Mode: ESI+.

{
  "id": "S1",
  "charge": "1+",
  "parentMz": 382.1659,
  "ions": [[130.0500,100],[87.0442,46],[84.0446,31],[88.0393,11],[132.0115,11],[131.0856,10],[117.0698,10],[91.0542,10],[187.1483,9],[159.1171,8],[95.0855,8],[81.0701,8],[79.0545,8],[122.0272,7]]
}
Fragments with one fitting formula: 159.1171 C12H15+, 131.0856 C10H11+, 130.0500 C5H8NO3+, 117.0698 C9H9+, 95.0855 C7H11+, 91.0542 C7H7+, 88.0393 C3H6NO2+, 87.0442 C4H7O2+, 84.0446 C4H6NO+, 81.0701 C6H9+, 79.0545 C6H7+. Commonly read as 84.0446 (glutamate or glutamine fragment), though other structures fit. No confident formula. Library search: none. tR 257 s.

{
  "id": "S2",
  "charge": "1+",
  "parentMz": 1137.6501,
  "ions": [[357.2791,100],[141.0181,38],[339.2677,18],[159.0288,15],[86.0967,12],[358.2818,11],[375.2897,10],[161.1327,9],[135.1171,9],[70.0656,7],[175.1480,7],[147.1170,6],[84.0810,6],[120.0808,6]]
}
Fragments with one fitting formula: 161.1327 C12H17+, 147.1170 C11H15+, 135.1171 C10H15+, 120.0808 C8H10N+, 86.0967 C5H12N+, 84.0810 C5H10N+, 70.0656 C4H8N+. No confident formula. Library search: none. tR 262 s.

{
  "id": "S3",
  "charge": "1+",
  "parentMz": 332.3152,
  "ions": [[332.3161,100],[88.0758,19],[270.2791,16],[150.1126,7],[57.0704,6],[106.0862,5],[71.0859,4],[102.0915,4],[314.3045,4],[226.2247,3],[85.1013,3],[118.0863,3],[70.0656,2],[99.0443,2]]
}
C19H42NO3+; most likely C19H41NO3 as [M+H]+. No structure assigned. tR 269 s.
Assigned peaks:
  57.0704 C4H9+
  70.0656 C4H8N+
  71.0859 C5H11+
  85.1013 C6H13+
  88.0758 C4H10NO+
  99.0443 C5H7O2+
  102.0915 C5H12NO+
  106.0862 C4H12NO2+
  118.0863 C5H12NO2+
  150.1126 C6H16NO3+ (loss of C13H26)
  270.2791 C17H36NO+ (loss of C2H6O2)
  314.3045 C19H40NO2+ (loss of H2O)
  332.3161 C19H42NO3+ precursor
Structure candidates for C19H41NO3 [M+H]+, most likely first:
  18% CCCCCCCCCCCCCN(CCO)CCOCCO (in silico)
  82% not listed

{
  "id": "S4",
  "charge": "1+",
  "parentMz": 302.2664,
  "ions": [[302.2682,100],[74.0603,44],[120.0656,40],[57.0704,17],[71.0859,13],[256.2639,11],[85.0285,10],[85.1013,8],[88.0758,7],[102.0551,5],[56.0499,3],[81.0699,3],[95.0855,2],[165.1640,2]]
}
Fragments with one fitting formula: 102.0551 C4H8NO2+, 95.0855 C7H11+, 88.0758 C4H10NO+, 85.1013 C6H13+, 85.0285 C4H5O2+, 81.0699 C6H9+, 74.0603 C3H8NO+, 71.0859 C5H11+, 57.0704 C4H9+, 56.0499 C3H6N+. No confident formula. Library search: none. tR 270 s.

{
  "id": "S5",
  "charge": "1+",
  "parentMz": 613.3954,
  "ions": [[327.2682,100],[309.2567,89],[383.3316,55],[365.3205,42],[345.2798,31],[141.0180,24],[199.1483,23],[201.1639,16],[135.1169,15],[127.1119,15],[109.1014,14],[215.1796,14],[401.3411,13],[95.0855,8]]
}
C33H57O10+; most likely C33H56O10 as [M+H]+. No structure assigned. Class: Steroids and steroid derivatives. tR 271 s.
Assigned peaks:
  95.0855 C7H11+
  109.1014 C8H13+
  127.1119 C8H15O+
  135.1169 C10H15+
  141.0180 C6H5O4+
  199.1483 C15H19+
  201.1639 C15H21+
  215.1796 C16H23+
  309.2567 C23H33+
  327.2682 C23H35O+
  345.2798 C23H37O2+
  383.3316 C27H43O+
  401.3411 C27H45O2+

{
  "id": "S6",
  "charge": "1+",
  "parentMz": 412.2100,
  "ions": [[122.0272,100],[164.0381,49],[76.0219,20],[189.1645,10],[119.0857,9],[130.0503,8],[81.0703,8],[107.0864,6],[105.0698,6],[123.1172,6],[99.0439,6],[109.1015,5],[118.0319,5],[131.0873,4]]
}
Fragments with one fitting formula: 130.0503 C5H8NO3+, 123.1172 C9H15+, 119.0857 C9H11+, 109.1015 C8H13+, 107.0864 C8H11+, 105.0698 C8H9+, 81.0703 C6H9+. Tentative formulas, best first: C18H39NO3PS2+ 0.09. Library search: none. tR 297 s.

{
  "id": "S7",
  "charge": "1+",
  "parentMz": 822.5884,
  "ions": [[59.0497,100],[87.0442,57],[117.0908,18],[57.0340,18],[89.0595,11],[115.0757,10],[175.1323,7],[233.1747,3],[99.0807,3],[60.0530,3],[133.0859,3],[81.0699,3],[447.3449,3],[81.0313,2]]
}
Fragments with one fitting formula: 115.0757 C6H11O2+, 89.0595 C4H9O2+, 87.0442 C4H7O2+, 59.0497 C3H7O+, 57.0340 C3H5O+. No confident formula. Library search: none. tR 395 s.

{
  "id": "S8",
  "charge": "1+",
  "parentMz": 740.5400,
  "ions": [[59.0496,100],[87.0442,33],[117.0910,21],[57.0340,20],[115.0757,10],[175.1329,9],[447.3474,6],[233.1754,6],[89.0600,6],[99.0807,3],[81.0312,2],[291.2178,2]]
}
Fragments with one fitting formula: 117.0910 C6H13O2+, 115.0757 C6H11O2+, 89.0600 C4H9O2+, 87.0442 C4H7O2+, 59.0496 C3H7O+, 57.0340 C3H5O+. No confident formula. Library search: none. tR 439 s.

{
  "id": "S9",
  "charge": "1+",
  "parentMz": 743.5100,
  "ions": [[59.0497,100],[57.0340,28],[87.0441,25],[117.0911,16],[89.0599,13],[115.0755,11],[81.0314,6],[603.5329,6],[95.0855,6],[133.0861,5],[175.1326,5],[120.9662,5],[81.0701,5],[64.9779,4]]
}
Tentative formulas, best first: C44H71O9+ 0.64. The first would be C44H70O9 as [M+H]+. If C44H71O9+: fragments: 175.1326 C9H19O3+, 117.0911 C6H13O2+, 115.0755 C6H11O2+, 95.0855 C7H11+, 87.0441 C4H7O2+, 81.0701 C6H9+, 59.0497 C3H7O+, 57.0340 C3H5O+. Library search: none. tR 460 s.

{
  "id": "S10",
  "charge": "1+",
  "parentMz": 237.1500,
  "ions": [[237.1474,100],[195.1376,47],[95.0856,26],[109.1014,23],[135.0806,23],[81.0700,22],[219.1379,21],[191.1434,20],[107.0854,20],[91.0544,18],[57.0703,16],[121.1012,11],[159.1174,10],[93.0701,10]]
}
Fragments with one fitting formula: 159.1174 C12H15+, 135.0806 C9H11O+, 121.1012 C9H13+, 109.1014 C8H13+, 107.0854 C8H11+, 95.0856 C7H11+, 93.0701 C7H9+, 91.0544 C7H7+, 81.0700 C6H9+, 57.0703 C4H9+. Commonly read as 91.0544 (benzyl or tropylium), though other structures fit. No confident formula. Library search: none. tR 511 s.

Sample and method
Source: Homo sapiens
Mass spectrometer: Q Exactive
Preparation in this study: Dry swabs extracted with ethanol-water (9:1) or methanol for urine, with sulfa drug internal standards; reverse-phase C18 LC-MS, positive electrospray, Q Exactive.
Clinical group: healthy
Material: urine
Method: C18 positive ESI, Q Exactive
Extract: methanol
Title: Amerindians UrbanizationGradient
MassIVE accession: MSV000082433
